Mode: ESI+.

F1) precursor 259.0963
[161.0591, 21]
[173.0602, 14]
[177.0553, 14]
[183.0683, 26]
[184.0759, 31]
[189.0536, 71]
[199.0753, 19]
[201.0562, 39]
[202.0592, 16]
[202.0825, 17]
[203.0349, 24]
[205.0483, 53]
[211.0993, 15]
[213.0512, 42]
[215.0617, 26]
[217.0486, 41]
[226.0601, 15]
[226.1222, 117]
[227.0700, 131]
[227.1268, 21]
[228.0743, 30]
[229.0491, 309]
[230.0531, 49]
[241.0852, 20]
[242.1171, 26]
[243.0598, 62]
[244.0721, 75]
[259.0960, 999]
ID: Likely formula C15H14O4 ([M+H]+, ion C15H15O4+). A better scan would help confirm this. Elutes at 223 s.
Peak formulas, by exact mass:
161.0591: C10H9O2+ (loss of C5H6O2)
173.0602: C11H9O2+ (loss of C4H6O2)
177.0553: C10H9O3+ (loss of C5H6O)
189.0536: C11H9O3+ (loss of C4H6O)
199.0753: C13H11O2+ (loss of C2H4O2)
203.0349: C11H7O4+ (loss of C4H8)
217.0486: C12H9O4+ (loss of C3H6)
227.0700: C14H11O3+ (loss of CH4O)
229.0491: C13H9O4+ (loss of C2H6)
241.0852: C15H13O3+ (loss of H2O)
244.0721: C14H12O4+•
259.0960: C15H15O4+ (precursor)
Possible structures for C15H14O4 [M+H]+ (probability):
5-Methoxyseselin, COc1cc2c(c3oc(=O)ccc13)C=CC(C)(C)O2 (0.05)
Xanthoxyletin, COc1c2c(cc3oc(=O)ccc13)OC(C)(C)C=C2 (0.05)
none of these (0.90)

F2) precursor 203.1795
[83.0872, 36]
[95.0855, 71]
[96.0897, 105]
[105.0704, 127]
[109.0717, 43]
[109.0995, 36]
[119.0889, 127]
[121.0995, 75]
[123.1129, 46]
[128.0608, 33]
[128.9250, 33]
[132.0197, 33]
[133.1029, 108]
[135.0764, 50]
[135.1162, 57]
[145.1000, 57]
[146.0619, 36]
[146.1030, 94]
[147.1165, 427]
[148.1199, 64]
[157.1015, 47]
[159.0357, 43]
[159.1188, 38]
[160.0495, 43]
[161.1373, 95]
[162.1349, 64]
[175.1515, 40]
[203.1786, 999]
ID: Ion formula C15H23+; adduct and structure open. Elutes at 217 s.

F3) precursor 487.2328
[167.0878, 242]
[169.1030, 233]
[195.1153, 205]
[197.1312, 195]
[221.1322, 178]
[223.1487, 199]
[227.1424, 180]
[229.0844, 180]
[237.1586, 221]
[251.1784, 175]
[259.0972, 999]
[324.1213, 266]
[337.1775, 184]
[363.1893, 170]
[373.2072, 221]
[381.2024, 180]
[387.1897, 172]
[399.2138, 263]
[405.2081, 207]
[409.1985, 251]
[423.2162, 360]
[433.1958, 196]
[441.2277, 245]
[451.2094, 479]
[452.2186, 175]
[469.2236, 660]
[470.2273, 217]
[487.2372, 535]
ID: Mass differences fit H2O to 469.2236, CH2O2 to 441.2277, CH2O2 + H2O to 423.2162. Elutes at 221 s.

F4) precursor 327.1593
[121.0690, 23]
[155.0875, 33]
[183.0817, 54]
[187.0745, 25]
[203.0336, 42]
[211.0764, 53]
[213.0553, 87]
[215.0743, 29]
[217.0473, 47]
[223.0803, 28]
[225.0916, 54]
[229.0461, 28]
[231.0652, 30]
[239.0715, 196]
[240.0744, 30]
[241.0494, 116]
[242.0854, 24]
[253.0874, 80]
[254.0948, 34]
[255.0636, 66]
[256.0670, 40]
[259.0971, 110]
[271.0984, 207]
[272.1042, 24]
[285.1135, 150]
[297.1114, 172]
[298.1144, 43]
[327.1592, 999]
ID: Likely formula C20H22O4 ([M+H]+, ion C20H23O4+). Elutes at 217 s.
Peak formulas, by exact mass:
187.0745: C12H11O2+
203.0336: C11H7O4+
211.0764: C14H11O2+
213.0553: C13H9O3+
225.0916: C15H13O2+
231.0652: C13H11O4+ (loss of C7H12)
239.0715: C15H11O3+ (loss of C5H12O)
241.0494: C14H9O4+ (loss of C6H14)
254.0948: C16H14O3+•
259.0971: C15H15O4+ (loss of C5H8)
285.1135: C17H17O4+ (loss of C3H6)
297.1114: C18H17O4+ (loss of C2H6)
327.1592: C20H23O4+ (precursor)
Possible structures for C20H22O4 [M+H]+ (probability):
Dentatin, C=CC(C)(C)c1c2c(c(OC)c3ccc(=O)oc13)C=CC(C)(C)O2 (0.29)
C=CC(C)(C)c1c(OC)c2c(c3ccc(=O)oc13)OC(C)(C)C=C2 (0.17)
none of these (0.54)

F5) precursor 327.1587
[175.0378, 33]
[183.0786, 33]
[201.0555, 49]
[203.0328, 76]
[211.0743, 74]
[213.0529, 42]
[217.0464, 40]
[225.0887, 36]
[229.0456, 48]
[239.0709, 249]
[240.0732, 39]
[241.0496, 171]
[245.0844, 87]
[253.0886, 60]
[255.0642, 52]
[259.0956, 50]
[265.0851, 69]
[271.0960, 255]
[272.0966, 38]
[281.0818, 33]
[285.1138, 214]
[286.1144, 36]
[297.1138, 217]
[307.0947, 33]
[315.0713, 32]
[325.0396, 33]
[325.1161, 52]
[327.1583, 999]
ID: Ion formula C20H23O4+; adduct and structure open. A better scan would help confirm this. Elutes at 211 s.

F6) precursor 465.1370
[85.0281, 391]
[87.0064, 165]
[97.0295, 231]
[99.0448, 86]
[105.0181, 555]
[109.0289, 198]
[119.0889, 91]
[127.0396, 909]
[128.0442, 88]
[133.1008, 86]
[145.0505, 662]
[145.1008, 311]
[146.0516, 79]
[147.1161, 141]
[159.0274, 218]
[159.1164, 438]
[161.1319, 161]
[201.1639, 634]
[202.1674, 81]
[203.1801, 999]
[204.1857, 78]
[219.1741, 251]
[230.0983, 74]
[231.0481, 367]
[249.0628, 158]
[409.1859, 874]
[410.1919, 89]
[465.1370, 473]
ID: Best ion formula, uncertain: C20H26NaO11+. A better scan would help confirm this. Elutes at 206 s.
Peak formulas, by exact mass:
85.0281: C4H5O2+
99.0448: C5H7O2+
105.0181: C3H5O4+
109.0289: C6H5O2+
127.0396: C6H7O3+
133.1008: C10H13+
145.0505: C6H9O4+
145.1008: C11H13+
147.1161: C11H15+
159.1164: C12H15+
161.1319: C12H17+
201.1639: C15H21+
203.1801: C15H23+
219.1741: C15H23O+
231.0481: C7H12NaO7+
465.1370: C20H26NaO11+ (precursor)

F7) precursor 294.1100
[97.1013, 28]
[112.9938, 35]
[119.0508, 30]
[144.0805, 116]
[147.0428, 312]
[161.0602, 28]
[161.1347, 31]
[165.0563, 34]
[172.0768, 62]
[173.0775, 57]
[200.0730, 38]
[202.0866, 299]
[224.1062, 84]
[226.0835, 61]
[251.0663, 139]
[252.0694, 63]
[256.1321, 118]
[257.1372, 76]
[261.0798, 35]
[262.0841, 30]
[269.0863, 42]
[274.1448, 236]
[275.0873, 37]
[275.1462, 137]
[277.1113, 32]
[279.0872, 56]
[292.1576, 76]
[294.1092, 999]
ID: Best ion formula, uncertain: C16H17NNaO3+. Elutes at 204 s.

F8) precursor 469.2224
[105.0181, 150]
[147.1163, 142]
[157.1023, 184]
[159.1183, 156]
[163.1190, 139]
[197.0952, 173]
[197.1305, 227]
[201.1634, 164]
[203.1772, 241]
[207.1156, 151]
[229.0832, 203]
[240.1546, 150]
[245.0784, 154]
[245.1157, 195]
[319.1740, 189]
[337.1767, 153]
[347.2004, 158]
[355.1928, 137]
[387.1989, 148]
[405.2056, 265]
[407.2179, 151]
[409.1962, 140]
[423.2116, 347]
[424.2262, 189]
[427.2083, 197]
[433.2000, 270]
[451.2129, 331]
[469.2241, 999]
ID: Ion formula C27H33O7+; adduct and structure open. A better scan would help confirm this. Elutes at 224 s.

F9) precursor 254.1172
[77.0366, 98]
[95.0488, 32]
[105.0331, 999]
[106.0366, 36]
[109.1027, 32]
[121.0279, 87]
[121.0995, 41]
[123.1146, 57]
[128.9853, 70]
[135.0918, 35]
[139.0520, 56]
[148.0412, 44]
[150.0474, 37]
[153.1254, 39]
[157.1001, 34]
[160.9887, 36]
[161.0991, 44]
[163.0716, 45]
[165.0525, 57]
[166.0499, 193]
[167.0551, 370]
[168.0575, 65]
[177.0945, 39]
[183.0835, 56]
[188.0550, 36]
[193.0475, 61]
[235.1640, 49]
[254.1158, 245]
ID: Best ion formula, uncertain: C16H16NO2+. Elutes at 207 s.
Peak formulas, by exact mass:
105.0331: C7H5O+
121.0279: C7H5O2+
254.1158: C16H16NO2+ (precursor)

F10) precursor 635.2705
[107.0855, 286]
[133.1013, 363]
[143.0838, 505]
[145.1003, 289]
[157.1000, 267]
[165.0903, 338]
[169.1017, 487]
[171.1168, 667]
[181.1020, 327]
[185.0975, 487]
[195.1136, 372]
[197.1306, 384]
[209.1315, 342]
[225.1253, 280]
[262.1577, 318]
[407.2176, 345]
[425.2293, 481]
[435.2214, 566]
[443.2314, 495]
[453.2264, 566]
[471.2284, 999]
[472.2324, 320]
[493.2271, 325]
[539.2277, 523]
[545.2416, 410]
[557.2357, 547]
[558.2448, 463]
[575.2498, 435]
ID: Best ion formula, uncertain: C32H43O13+. Elutes at 209 s.
Peak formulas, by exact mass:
107.0855: C8H11+
133.1013: C10H13+
145.1003: C11H13+
165.0903: C10H13O2+
169.1017: C13H13+
171.1168: C13H15+
181.1020: C14H13+
209.1315: C16H17+
262.1577: C16H22O3+•
435.2214: C20H35O10+
453.2264: C27H33O6+
493.2271: C22H37O12+
539.2277: C30H35O9+ (loss of C2H8O4)
557.2357: C30H37O10+ (loss of C2H6O3)
558.2448: C30H38O10+•
575.2498: C30H39O11+ (loss of C2H4O2)

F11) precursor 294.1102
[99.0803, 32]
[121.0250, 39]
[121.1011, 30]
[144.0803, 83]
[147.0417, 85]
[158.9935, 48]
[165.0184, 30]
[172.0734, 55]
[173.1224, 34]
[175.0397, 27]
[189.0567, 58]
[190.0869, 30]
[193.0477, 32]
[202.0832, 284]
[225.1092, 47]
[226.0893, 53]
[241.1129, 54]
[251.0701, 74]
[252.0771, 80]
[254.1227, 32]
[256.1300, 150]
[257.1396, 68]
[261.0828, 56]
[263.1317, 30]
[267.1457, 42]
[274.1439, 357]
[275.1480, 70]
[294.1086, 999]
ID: Best ion formula, uncertain: C16H17NNaO3+. Elutes at 203 s.

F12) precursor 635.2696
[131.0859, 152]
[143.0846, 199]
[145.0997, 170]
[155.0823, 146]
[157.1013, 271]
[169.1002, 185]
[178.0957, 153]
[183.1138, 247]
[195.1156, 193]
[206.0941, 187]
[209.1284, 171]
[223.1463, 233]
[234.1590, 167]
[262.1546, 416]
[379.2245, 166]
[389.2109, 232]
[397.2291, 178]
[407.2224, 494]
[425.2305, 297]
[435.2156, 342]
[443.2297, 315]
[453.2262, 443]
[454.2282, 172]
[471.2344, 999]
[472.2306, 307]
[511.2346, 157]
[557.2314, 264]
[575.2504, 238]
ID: Best ion formula, uncertain: C32H43O13+. A better scan would help confirm this. Elutes at 211 s.

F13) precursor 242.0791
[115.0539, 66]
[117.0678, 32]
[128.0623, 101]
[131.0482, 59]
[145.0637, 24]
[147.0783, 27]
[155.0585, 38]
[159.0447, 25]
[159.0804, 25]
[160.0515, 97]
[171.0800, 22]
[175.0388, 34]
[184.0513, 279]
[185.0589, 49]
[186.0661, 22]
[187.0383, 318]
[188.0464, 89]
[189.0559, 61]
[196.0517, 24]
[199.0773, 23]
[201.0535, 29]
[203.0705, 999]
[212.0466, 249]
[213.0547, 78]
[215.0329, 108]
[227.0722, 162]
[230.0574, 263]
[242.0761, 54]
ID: Best ion formula, uncertain: C12H13NNaO3+. Another ion of the same compound would help confirm this. Elutes at 230 s.
Peak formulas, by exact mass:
115.0539: C9H7+
128.0623: C10H8+•
131.0482: C9H7O+
184.0513: C12H8O2+•
185.0589: C12H9O2+ (loss of H4NNaO)
187.0383: C11H7O3+ (loss of CH6NNa)
203.0705: C12H11O3+ (loss of H2NNa)
242.0761: C12H13NNaO3+ (precursor)

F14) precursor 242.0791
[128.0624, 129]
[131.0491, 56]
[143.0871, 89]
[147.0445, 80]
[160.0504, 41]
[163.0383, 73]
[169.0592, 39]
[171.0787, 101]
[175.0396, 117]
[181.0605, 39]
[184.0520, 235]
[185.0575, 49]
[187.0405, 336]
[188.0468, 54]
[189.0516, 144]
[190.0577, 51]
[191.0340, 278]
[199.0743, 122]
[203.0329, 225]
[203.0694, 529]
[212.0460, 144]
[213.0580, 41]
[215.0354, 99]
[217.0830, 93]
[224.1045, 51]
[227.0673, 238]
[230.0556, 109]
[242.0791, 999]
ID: Best ion formula, uncertain: C12H13NNaO3+. Another ion of the same compound would help confirm this. Elutes at 228 s.
Peak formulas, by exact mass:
128.0624: C10H8+•
131.0491: C9H7O+
147.0445: C9H7O2+ (loss of C3H6NNaO)
163.0383: C9H7O3+ (loss of C3H6NNa)
171.0787: C10H12NaO+ (loss of C2HNO2)
175.0396: C10H7O3+ (loss of C2H6NNa)
184.0520: C12H8O2+•
189.0516: C9H10NaO3+ (loss of C3H3N)
203.0694: C12H11O3+ (loss of H2NNa)
242.0791: C12H13NNaO3+ (precursor)

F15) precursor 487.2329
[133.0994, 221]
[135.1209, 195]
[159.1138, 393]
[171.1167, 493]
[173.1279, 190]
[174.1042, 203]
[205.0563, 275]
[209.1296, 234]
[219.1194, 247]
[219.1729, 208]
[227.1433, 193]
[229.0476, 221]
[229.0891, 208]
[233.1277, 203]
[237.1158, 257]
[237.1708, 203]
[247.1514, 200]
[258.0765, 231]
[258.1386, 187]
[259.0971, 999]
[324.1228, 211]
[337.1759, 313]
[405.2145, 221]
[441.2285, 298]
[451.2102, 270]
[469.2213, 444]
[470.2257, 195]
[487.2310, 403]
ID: Best ion formula, uncertain: C27H35O8+. A better scan would help confirm this. Elutes at 220 s.

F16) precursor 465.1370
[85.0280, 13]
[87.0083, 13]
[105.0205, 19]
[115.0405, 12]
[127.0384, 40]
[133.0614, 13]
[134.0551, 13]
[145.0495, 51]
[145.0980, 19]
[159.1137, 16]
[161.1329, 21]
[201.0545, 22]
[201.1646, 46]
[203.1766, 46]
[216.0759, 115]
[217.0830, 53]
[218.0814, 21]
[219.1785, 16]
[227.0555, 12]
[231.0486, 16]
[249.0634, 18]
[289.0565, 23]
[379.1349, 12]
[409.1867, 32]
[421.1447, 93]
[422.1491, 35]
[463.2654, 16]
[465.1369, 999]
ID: Best ion formula, uncertain: C20H26NaO11+. Elutes at 203 s.
Peak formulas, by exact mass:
85.0280: C4H5O2+
87.0083: C3H3O3+
127.0384: C6H7O3+
133.0614: C7H10NaO+
145.0495: C6H9O4+
161.1329: C12H17+
201.0545: C12H9O3+
201.1646: C15H21+
216.0759: C11H13NaO3+•
217.0830: C11H14NaO3+
227.0555: C10H11O6+
231.0486: C7H12NaO7+
289.0565: C11H13O9+
379.1349: C17H24NaO8+ (loss of C3H2O3)
421.1447: C19H26NaO9+ (loss of CO2)
465.1369: C20H26NaO11+ (precursor)

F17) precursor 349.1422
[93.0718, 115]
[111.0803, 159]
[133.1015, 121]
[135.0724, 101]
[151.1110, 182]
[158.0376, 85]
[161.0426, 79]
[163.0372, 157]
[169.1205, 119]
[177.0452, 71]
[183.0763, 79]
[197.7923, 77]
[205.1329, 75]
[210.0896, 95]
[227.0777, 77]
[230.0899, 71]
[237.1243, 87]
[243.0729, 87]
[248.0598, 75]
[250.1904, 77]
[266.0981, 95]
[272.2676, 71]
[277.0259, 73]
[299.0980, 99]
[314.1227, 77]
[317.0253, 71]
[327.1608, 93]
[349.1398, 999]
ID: Best ion formula, uncertain: C20H22NaO4+. Another ion of the same compound would help confirm this. Elutes at 218 s.

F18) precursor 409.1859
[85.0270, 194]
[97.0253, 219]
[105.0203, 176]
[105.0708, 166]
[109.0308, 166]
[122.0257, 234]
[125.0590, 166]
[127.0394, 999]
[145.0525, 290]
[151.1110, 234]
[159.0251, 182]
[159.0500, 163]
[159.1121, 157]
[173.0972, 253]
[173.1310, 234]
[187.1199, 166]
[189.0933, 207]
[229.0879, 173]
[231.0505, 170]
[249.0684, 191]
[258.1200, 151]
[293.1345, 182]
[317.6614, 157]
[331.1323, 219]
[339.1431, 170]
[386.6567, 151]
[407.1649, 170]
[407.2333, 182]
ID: Fragments with one fitting formula: 127.0394 C6H7O3+. Elutes at 208 s.

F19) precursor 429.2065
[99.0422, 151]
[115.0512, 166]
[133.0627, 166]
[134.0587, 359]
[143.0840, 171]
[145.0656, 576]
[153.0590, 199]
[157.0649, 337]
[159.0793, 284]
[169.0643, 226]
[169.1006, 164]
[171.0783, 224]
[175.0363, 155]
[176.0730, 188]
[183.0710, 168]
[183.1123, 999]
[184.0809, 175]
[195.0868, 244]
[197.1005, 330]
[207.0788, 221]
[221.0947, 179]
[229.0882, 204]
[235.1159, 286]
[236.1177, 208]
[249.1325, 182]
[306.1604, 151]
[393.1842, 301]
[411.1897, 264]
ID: Best ion formula, uncertain: C28H29O4+. Another ion of the same compound would help confirm this. Some main peaks are unassigned, so the spectrum may be mixed. Elutes at 201 s.

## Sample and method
Sample origin: Citrus sinensis
MS platform: maXis 4G
Preparation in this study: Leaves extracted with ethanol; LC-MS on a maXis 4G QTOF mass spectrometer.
Material: leaf
Extract: ethanol
Method: maXis 4G LC-MS
Project: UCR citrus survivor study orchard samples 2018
Tags: citrus, greening, HLB, leaf, orchard, florida
